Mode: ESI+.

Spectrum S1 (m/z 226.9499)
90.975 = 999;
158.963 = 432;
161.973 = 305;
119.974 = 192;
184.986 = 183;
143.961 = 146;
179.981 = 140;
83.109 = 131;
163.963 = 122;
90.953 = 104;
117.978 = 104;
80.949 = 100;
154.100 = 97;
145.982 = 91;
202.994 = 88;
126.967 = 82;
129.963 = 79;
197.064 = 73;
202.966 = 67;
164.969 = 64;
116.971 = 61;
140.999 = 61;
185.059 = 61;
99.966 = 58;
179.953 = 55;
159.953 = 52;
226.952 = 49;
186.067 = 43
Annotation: Likely inorganic or metal-containing ion. A better scan would help confirm this. (p = 0.76). Retention 13.9 min.

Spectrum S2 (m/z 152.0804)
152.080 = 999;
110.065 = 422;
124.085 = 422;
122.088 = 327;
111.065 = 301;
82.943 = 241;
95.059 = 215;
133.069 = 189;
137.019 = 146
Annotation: Best ion formula, uncertain: C7H10N3O+. A better scan would help confirm this. Retention 13.9 min.

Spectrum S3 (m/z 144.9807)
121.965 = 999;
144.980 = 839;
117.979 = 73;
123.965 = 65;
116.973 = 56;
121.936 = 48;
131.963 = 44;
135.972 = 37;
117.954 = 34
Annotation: Likely inorganic or metal-containing ion. (p = 0.80). Retention 13.3 min.

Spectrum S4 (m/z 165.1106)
165.112 = 999 "C6H14N4Na+ (precursor)";
124.085 = 281 "C4H11N3Na+ (loss of C2H3N)";
125.079 = 161;
148.086 = 132 "C6H11N3Na+ (loss of NH3)";
149.080 = 92 "C5H10N4Na+ (loss of CH4)";
147.006 = 89;
126.063 = 80;
150.069 = 66;
83.059 = 63 "C2H8N2Na+ (loss of C4H6N2)";
123.085 = 63;
147.113 = 40
Annotation: Best ion formula, uncertain: C6H14N4Na+. The call may need more than this one scan. (p = 0.61). Retention 13.9 min.

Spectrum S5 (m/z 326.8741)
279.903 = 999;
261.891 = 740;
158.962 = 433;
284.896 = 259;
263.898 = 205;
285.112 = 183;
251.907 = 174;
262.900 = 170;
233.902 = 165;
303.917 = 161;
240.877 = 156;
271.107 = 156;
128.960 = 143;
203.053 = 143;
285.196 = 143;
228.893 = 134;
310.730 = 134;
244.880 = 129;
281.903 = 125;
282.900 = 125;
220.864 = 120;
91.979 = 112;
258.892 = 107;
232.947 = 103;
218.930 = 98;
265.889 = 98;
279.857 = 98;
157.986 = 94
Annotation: Likely inorganic or metal-containing ion. A better scan would help confirm this. (p = 0.54). Retention 13.3 min.

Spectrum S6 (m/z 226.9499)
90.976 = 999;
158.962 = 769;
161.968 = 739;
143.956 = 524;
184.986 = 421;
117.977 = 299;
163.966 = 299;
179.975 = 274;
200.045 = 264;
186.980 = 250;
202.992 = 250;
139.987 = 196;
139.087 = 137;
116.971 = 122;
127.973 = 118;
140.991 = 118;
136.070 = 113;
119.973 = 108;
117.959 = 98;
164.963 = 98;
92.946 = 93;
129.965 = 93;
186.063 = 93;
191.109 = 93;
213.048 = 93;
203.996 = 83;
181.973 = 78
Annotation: Likely inorganic or metal-containing ion. (p = 0.80). Retention 13.6 min.

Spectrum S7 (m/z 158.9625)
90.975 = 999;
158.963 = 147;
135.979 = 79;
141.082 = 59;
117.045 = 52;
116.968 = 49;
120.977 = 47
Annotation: Reads as salt cluster ion (C2H2O4Na3+). A better scan would help confirm this. (p = 0.84). Retention 13.9 min.

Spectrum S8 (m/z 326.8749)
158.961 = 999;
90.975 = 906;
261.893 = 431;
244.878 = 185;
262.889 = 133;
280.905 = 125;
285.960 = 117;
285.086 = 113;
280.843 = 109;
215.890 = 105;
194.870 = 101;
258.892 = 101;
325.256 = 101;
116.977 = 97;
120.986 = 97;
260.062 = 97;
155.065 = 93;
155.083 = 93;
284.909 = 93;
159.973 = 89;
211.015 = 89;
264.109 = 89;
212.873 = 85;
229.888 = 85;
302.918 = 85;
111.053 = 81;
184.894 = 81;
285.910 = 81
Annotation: Likely inorganic or metal-containing ion. A better scan would help confirm this. (p = 0.76). Retention 14.1 min.

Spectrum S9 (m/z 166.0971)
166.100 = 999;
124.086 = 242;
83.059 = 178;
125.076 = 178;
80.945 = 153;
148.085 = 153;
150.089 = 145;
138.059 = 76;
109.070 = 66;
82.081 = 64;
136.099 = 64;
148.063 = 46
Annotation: Neutral losses: H2O to 148.085, C2H2O to 124.086. Retention 14.3 min.

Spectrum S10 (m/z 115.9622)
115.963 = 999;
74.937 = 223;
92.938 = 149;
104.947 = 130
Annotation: Likely inorganic or metal-containing ion. A better scan would help confirm this. (p = 0.74). Retention 13.4 min.

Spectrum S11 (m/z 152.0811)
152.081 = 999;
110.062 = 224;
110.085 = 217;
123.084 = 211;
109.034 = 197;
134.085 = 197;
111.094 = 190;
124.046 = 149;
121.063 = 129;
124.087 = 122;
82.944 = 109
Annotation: Best ion formula, uncertain: C7H10N3O+. A better scan would help confirm this. Retention 13.4 min.

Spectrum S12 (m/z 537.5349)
282.278 = 999 "C18H36NO+";
537.534 = 524 "C34H69N2O2+ (precursor)";
299.305 = 211 "C18H39N2O+";
283.282 = 182;
281.294 = 135 "C18H37N2+";
300.308 = 58
Annotation: [M+H]+ of C34H68N2O2; a weak lead is N-[2-(hexadecanoylamino)ethyl]hexadecanamide, CCCCCCCCCCCCCCCC(=O)NCCNC(=O)CCCCCCCCCCCCCCC or something close to it. Class: Fatty Acyls. (p = 0.68). Retention 14.3 min.
Candidates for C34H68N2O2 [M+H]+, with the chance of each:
- N-[2-(hexadecanoylamino)ethyl]hexadecanamide, CCCCCCCCCCCCCCCC(=O)NCCNC(=O)CCCCCCCCCCCCCCC: 0.68
- none of these: 0.32

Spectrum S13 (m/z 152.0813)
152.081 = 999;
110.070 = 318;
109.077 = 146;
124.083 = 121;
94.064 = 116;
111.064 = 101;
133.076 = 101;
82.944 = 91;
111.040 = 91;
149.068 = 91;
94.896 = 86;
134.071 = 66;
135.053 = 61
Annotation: Ion C7H10N3O+, likely [M+H]+ of C7H9N3O; structure open. Retention 14.3 min.

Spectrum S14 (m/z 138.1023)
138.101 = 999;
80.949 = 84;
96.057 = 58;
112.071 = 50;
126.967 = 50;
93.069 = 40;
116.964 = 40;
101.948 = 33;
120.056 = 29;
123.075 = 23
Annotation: Best ion formula, uncertain: C7H12N3+. Retention 13.5 min.

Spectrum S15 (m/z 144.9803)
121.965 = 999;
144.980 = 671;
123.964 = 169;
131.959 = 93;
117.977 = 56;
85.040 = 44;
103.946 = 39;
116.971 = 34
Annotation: Likely inorganic or metal-containing ion. (p = 0.80). Retention 13.9 min.

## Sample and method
Source: Citrus sinensis
Mass spectrometer: maXis 4G
Study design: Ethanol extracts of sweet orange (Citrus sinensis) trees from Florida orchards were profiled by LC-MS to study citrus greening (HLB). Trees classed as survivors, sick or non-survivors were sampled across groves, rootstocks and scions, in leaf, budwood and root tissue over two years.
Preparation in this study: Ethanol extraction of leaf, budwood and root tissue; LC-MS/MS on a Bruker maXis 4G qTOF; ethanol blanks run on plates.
Run details: disease rating: 3; setting: orchard grove; genotype: rootstock Cleopatra Mandarin; strain: Temple scion; material: Roots; extract: ethanol
Title: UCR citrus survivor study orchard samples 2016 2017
